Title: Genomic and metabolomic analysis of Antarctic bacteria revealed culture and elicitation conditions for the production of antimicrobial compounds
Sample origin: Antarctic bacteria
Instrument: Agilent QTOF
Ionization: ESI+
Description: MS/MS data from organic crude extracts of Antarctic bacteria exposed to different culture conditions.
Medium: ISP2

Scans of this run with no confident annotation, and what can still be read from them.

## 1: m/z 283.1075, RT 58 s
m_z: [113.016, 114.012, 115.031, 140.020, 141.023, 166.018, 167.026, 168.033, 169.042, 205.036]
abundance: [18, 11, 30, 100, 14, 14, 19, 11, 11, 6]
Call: Composition C16H15N2O3+; not identified further. This scan alone may not settle the call. Much of the strong signal is not assigned to this ion.

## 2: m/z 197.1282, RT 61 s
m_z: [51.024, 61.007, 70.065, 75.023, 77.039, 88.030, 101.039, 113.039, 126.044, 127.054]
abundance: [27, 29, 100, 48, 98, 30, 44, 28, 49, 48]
ann: ["C4H3+", null, "C4H8N+", null, "C6H5+", null, "C8H5+ (loss of C2H12N2O2)", null, null, null]
Call: Likely formula C10H16N2O2 ([M+H]+, ion C10H17N2O2+).

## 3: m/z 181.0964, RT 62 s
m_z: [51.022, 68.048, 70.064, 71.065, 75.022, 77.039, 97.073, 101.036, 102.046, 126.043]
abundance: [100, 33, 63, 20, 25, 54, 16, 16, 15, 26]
ann: ["C4H3+", "C4H6N+", "C4H8N+", null, null, "C6H5+", null, null, null, null]
Call: Composition C9H13N2O2+; not identified further. This scan alone may not settle the call.

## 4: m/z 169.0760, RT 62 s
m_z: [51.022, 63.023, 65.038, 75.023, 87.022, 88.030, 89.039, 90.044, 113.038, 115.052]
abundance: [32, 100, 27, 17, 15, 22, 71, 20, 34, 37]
ann: ["C4H3+", "C5H3+", "C5H5+", null, null, null, "C7H5+ (loss of C4H4N2)", null, "C9H5+ (loss of C2H4N2)", "C9H7+ (loss of C2H2N2)"]
Call: [M+H]+ of C11H8N2; best candidate, uncertain: Norharman, c1ccc2c(c1)[nH]c1cnccc12.
Possible structures for C11H8N2 [M+H]+ (probability): Norharman, c1ccc2c(c1)[nH]c1cnccc12 0.53; C1=Cc2c[nH]c3cccc(c23)C=N1 0.04; something else 0.43

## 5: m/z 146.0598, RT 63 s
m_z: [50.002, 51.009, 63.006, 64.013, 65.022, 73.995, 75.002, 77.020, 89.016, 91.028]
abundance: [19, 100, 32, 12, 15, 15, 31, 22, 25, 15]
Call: Best ion formula, uncertain: C9H8NO+. Much of the strong signal is not assigned to this ion.

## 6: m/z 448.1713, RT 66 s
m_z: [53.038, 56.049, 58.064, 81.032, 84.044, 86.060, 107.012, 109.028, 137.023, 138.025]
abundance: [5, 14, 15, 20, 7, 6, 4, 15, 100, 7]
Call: Fragments with one fitting formula: 86.060 C4H8NO+, 58.064 C3H8N+, 56.049 C3H6N+. Formula: undetermined. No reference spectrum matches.

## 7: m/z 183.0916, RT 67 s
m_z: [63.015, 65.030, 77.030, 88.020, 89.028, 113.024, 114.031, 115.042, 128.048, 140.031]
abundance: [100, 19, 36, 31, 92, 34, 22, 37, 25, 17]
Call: Composition C12H11N2+; not identified further. This scan alone may not settle the call. Much of the strong signal is not assigned to this ion.

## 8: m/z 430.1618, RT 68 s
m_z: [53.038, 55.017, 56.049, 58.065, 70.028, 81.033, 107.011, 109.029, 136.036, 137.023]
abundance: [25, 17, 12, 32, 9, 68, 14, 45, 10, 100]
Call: Fragments with one fitting formula: 70.028 C3H4NO+, 58.065 C3H8N+, 56.049 C3H6N+, 55.017 C3H3O+. Tentative formulas, best first: C18H28N3O7S+ (score 0.09, explains 94%). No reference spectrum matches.

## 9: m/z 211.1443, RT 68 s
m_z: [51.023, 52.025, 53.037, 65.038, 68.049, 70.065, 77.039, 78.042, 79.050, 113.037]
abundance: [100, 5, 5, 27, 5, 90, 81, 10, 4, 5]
ann: ["C4H3+", null, "C4H5+", "C5H5+", "C4H6N+", "C4H8N+", "C6H5+", null, null, "C9H5+ (loss of C2H14N2O2)"]
Call: Likely formula C11H18N2O2 ([M+H]+, ion C11H19N2O2+).

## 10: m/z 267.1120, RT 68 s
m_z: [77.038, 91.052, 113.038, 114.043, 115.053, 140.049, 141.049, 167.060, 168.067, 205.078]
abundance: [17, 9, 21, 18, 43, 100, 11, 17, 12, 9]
ann: ["C6H5+", null, "C9H5+", null, "C9H7+", "C10H6N+", null, "C11H7N2+", null, null]
Call: Best ion formula, uncertain: C16H15N2O2+. Another ion of the same compound would help confirm this.

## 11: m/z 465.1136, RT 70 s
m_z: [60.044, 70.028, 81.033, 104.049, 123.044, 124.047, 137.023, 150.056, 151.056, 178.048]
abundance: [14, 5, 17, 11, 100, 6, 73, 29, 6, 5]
ann: ["C2H6NO+", "C3H4NO+", "C5H5O+", "C7H6N+", "C7H7O2+", null, "C7H5O3+", "C8H8NO2+", null, "C9H8NO3+"]
Call: [M+H]+ of C20H20N2O11; best candidate, uncertain: 2,3-dihydroxy-N-benzoylserine dimer, O=C(NC(COC(=O)C(CO)NC(=O)c1cccc(O)c1O)C(=O)O)c1cccc(O)c1O.
Possible structures for C20H20N2O11 [M+H]+ (probability): 2,3-dihydroxy-N-benzoylserine dimer, O=C(NC(COC(=O)C(CO)NC(=O)c1cccc(O)c1O)C(=O)O)c1cccc(O)c1O 0.53; O=C(NC(CO)C(=O)N(C(=O)c1cccc(O)c1O)C(CO)C(=O)O)c1cccc(O)c1O 0.04; NC(CO)C(=O)OCC(C(=O)O)N(C(=O)c1cccc(O)c1O)C(=O)c1cccc(O)c1O 0.04; something else 0.39

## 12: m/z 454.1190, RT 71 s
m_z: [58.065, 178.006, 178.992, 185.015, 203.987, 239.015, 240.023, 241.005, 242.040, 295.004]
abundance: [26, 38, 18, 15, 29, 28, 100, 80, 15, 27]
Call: Fragments with one fitting formula: 58.065 C3H8N+. Formula: undetermined. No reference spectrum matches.

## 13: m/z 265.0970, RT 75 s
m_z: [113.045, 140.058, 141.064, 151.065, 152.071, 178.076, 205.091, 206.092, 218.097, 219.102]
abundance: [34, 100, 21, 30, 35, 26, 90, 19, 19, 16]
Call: Best ion formula, uncertain: C16H13N2O2+. This scan alone may not settle the call.

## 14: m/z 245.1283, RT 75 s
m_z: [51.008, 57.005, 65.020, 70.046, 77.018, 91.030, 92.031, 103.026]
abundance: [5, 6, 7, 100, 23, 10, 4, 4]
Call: Best ion formula, uncertain: C14H17N2O2+. This scan alone may not settle the call. Much of the strong signal is not assigned to this ion.

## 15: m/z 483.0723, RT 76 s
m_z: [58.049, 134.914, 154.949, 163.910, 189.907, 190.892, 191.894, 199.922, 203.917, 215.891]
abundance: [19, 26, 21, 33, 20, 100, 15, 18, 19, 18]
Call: Reads as inorganic or metal-containing ion.

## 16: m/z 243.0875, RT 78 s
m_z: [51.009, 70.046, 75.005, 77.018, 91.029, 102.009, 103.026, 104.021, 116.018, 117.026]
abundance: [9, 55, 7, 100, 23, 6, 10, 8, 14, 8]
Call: Composition C12H11N4O2+; not identified further. This scan alone may not settle the call. Much of the strong signal is not assigned to this ion.

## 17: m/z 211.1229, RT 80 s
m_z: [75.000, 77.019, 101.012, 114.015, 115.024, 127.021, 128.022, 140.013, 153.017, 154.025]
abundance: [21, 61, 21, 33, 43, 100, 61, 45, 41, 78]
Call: Composition C14H15N2+; not identified further. This scan alone may not settle the call. Much of the strong signal is not assigned to this ion.

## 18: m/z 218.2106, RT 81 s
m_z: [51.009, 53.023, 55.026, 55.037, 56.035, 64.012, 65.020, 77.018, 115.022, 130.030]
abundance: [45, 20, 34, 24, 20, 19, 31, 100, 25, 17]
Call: Best ion formula, uncertain: C12H28NO2+. This scan alone may not settle the call. Much of the strong signal is not assigned to this ion.

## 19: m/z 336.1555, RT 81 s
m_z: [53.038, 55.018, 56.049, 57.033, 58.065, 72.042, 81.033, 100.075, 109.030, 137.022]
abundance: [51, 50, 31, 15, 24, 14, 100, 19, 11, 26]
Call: Fragments with one fitting formula: 58.065 C3H8N+, 57.033 C3H5O+, 56.049 C3H6N+, 55.018 C3H3O+. Formula: undetermined. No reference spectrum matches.

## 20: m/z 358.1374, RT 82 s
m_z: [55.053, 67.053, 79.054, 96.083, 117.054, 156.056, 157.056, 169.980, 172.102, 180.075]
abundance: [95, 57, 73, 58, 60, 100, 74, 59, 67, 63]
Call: Fragments with one fitting formula: 117.054 C5H9O3+, 55.053 C4H7+. Formula: undetermined. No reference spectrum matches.

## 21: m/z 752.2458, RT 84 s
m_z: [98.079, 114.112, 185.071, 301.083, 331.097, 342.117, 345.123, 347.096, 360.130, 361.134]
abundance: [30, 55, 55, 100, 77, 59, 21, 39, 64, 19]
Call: Formula: undetermined. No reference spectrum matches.

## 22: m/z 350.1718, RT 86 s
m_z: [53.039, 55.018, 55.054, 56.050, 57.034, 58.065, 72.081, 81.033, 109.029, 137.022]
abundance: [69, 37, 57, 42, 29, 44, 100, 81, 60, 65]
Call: Fragments with one fitting formula: 72.081 C4H10N+, 58.065 C3H8N+, 57.034 C3H5O+, 56.050 C3H6N+, 55.054 C4H7+, 55.018 C3H3O+, 53.039 C4H5+. Tentative formulas, best first: C22H24NO3+ (score 0.38, explains 98%). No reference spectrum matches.

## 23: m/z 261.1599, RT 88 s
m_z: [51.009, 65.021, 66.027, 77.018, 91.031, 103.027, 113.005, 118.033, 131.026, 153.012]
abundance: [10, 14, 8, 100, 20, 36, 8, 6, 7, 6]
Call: Best ion formula, uncertain: C15H21N2O2+. This scan alone may not settle the call. Much of the strong signal is not assigned to this ion.

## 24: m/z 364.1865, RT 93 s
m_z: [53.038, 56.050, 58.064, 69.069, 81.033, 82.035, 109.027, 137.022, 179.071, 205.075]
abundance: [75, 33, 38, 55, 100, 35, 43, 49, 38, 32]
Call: Fragments with one fitting formula: 69.069 C5H9+, 58.064 C3H8N+, 56.050 C3H6N+. Formula: undetermined. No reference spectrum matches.

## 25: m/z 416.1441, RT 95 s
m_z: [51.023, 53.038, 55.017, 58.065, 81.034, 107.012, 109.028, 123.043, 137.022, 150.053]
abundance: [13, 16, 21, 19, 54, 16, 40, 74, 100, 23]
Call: Fragments with one fitting formula: 58.065 C3H8N+, 55.017 C3H3O+, 51.023 C4H3+. Tentative formulas, best first: C20H22N3O7+ (score 0.36, explains 94%). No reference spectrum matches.

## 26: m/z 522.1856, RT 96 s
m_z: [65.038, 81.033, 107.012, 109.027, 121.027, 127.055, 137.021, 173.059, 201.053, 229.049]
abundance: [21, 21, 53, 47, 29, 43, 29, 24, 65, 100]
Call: Formula: undetermined. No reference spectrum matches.

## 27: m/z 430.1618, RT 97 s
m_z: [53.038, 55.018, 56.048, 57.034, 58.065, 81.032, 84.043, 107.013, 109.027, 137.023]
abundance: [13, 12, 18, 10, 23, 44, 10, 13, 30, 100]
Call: Fragments with one fitting formula: 58.065 C3H8N+, 57.034 C3H5O+, 56.048 C3H6N+, 55.018 C3H3O+. Tentative formulas, best first: C18H28N3O7S+ (score 0.10, explains 94%). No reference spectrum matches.

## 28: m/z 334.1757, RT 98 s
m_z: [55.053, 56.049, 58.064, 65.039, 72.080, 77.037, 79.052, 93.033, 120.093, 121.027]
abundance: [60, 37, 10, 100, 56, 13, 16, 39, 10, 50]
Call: Fragments with one fitting formula: 72.080 C4H10N+, 65.039 C5H5+, 58.064 C3H8N+, 56.049 C3H6N+, 55.053 C4H7+. Tentative formulas, best first: C15H29NO5P+ (score 0.35, explains 81%); C17H24N3O4+ (score 0.30, explains 81%). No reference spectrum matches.

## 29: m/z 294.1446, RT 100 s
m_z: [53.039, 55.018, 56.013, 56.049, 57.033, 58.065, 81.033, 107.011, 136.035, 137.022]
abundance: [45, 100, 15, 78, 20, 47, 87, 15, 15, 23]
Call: Fragments with one fitting formula: 58.065 C3H8N+, 57.033 C3H5O+, 56.049 C3H6N+, 56.013 C2H2NO+, 55.018 C3H3O+, 53.039 C4H5+. Tentative formulas, best first: C12H25NO5P+ (score 0.30, explains 83%); C14H20N3O4+ (score 0.24, explains 90%). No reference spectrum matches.

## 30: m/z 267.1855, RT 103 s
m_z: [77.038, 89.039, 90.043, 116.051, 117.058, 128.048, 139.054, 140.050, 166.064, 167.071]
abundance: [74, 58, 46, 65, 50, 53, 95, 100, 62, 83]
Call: Probably not a sample metabolite as such: calcium adduct ion, CaC14H29NO+.

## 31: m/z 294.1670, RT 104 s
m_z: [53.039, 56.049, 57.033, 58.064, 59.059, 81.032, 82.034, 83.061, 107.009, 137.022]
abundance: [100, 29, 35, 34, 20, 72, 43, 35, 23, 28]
ann: ["C4H5+", "C3H6N+", "C3H5O+", "C3H8N+", null, null, null, null, "C4H4NaO2+", null]
Call: Best ion formula, uncertain: C14H25NNaO4+. Another ion of the same compound would help confirm this.

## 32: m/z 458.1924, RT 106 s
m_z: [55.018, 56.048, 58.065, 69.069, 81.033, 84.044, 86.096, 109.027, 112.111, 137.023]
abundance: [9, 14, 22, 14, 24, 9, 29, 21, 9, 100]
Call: Fragments with one fitting formula: 112.111 C7H14N+, 86.096 C5H12N+, 69.069 C5H9+, 58.065 C3H8N+, 56.048 C3H6N+, 55.018 C3H3O+. Tentative formulas, best first: C21H33NO8P+ (score 0.36, explains 89%); C28H28NO5+ (score 0.23, explains 89%). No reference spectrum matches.

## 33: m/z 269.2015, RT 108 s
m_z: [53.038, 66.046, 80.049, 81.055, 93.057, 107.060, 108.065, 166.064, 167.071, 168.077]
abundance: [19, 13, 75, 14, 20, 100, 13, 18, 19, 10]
ann: ["C4H5+", null, "C5H6N+", null, null, "C6H7N2+", null, null, null, null]
Call: [M+H]+ of C18H24N2, probably 6PPD, CC(C)CC(C)Nc1ccc(Nc2ccccc2)cc1. Likely class: Organonitrogen compounds.
Possible structures for C18H24N2 [M+H]+ (probability): 6PPD, CC(C)CC(C)Nc1ccc(Nc2ccccc2)cc1 0.89; 4-N-hexan-2-yl-1-N-phenylbenzene-1,4-diamine, CCCCC(C)Nc1ccc(Nc2ccccc2)cc1 0.04; something else 0.07

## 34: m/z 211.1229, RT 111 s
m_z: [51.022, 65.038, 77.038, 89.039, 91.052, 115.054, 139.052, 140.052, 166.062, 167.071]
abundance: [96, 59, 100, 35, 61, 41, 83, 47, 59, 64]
ann: ["C4H3+", "C5H5+", "C6H5+", "C7H5+", null, "C9H7+ (loss of C5H8N2)", "C11H7+ (loss of C3H8N2)", null, null, null]
Call: Likely formula C14H14N2 ([M+H]+, ion C14H15N2+).
Possible structures for C14H14N2 [M+H]+ (probability): N,N-diphenylaziridin-1-amine, c1ccc(N(c2ccccc2)N2CC2)cc1 0.07; 2-ethenyl-1,1-diphenylhydrazine, C=CNN(c1ccccc1)c1ccccc1 0.05; something else 0.88
